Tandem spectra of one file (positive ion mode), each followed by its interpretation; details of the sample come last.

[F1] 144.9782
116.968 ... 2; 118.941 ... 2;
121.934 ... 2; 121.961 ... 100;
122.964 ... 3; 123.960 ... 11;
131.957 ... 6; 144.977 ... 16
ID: Likely inorganic or metal-containing ion. Confidence 0.80. tR 536 s.

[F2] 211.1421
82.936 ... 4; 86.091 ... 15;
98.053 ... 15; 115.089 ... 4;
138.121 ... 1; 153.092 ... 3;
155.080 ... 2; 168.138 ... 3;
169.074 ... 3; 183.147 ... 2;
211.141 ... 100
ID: Losses from the precursor: CO to 183.147, C4H8 to 155.080. tR 485 s.

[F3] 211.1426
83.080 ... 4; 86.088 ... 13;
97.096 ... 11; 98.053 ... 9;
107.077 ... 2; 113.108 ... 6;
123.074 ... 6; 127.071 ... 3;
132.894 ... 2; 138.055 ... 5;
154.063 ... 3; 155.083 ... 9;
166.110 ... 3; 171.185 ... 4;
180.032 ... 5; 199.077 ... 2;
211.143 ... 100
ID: Tentative composition C11H19N2O2+. A better scan would help confirm this. tR 517 s.

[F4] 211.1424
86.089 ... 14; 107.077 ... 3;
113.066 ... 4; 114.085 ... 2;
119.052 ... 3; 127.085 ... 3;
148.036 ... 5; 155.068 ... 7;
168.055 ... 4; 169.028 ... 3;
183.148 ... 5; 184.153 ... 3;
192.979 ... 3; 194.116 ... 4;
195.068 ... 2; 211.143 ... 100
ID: The ion is C11H19N2O2+. A better scan would help confirm this. tR 519 s.

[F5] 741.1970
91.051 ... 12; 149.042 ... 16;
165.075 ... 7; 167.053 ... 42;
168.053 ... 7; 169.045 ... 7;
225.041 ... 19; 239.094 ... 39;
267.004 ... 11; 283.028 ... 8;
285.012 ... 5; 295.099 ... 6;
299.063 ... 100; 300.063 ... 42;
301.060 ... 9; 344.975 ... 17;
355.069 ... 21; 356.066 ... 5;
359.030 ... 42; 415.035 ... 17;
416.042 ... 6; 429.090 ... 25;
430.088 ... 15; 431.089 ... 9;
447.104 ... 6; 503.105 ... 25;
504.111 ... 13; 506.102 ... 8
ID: Likely siloxane background ion. A better scan would help confirm this. Confidence 0.93. tR 505 s.

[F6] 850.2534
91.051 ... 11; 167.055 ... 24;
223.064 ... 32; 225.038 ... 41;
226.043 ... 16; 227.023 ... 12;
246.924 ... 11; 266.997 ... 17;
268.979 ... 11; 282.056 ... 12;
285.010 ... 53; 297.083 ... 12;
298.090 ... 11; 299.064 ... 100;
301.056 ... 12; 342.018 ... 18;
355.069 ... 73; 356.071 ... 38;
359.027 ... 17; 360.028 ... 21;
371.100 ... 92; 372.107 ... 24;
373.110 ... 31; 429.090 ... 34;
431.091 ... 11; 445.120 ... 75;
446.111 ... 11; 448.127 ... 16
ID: Likely siloxane background ion. A better scan would help confirm this. Confidence 0.93. tR 533 s.

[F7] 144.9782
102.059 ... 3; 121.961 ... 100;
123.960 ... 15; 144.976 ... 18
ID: Likely inorganic or metal-containing ion. A better scan would help confirm this. Confidence 0.75. tR 534 s.

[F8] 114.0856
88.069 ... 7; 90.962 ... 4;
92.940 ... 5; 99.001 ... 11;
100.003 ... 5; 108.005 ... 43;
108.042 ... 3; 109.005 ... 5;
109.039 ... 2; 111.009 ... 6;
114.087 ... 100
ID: Unassigned. tR 488 s.

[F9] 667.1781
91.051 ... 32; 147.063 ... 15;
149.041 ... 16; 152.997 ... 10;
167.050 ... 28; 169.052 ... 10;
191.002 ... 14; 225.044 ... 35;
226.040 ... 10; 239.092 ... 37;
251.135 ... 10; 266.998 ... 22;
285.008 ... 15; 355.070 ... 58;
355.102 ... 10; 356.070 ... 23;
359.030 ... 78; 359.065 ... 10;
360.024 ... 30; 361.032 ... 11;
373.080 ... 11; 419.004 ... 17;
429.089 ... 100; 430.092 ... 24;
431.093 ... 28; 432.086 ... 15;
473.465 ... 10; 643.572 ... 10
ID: Likely siloxane background ion. A better scan would help confirm this. Confidence 0.93. tR 476 s.

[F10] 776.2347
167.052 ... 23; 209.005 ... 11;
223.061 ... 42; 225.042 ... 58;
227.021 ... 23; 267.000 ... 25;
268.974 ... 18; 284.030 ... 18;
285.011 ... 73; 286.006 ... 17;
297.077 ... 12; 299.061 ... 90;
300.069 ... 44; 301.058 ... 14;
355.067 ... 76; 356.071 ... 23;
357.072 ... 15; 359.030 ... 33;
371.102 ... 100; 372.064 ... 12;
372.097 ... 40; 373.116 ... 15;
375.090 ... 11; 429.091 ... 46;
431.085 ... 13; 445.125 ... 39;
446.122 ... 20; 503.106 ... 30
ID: Likely siloxane background ion. Confidence 0.95. tR 506 s.

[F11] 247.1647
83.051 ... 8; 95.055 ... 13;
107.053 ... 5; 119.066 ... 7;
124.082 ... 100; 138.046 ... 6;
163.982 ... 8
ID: Tentative composition C12H19N6+. A better scan would help confirm this. Some main peaks are unassigned, so the spectrum may be mixed. tR 524 s.

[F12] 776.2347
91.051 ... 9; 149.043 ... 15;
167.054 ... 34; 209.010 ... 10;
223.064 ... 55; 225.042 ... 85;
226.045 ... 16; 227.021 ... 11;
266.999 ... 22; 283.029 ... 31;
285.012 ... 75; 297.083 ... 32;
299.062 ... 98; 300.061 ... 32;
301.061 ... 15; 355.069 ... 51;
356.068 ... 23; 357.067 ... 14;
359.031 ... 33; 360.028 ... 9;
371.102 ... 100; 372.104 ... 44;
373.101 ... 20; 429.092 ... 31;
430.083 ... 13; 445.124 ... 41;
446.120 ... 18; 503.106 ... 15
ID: Likely siloxane background ion. A better scan would help confirm this. Confidence 0.93. tR 505 s.

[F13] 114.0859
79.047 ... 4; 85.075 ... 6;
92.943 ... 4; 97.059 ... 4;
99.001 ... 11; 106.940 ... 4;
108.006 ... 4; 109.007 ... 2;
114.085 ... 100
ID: Losses from the precursor: NH3 to 97.059. tR 524 s.

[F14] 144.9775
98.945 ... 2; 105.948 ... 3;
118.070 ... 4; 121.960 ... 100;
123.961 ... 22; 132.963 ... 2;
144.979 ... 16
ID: Likely inorganic or metal-containing ion. A better scan would help confirm this. Confidence 0.52. tR 529 s.

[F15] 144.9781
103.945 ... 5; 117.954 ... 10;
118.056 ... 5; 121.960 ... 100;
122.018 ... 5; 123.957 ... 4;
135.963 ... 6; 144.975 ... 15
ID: Likely inorganic or metal-containing ion. Confidence 0.80. tR 480 s.

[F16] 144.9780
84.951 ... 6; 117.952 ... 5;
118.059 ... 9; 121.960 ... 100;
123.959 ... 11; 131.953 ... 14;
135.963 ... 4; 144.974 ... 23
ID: Likely inorganic or metal-containing ion. A better scan would help confirm this. Confidence 0.72. tR 482 s.

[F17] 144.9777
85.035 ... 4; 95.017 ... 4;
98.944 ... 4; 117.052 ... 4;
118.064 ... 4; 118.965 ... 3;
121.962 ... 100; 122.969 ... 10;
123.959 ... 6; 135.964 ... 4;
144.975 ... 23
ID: Likely inorganic or metal-containing ion. A better scan would help confirm this. Confidence 0.70. tR 477 s.

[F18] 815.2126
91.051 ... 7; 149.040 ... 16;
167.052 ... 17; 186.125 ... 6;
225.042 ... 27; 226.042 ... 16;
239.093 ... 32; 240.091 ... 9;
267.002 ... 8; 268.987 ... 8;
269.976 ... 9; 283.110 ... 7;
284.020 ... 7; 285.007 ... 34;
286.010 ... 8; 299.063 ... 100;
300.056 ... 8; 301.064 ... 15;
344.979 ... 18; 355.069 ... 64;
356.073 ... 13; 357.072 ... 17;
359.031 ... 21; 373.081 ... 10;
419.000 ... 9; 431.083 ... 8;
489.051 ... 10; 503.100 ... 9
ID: Likely siloxane background ion. Confidence 0.95. tR 532 s.

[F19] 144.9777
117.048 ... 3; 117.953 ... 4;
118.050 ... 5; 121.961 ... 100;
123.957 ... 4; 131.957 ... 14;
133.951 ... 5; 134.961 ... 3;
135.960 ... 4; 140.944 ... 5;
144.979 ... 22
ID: Likely inorganic or metal-containing ion. Confidence 0.80. tR 480 s.

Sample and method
Instrument: maXis
Method: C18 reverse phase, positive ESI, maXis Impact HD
Run type: blank
Data set: HMP cultures full set
Keywords: bacteria, cultures, gut
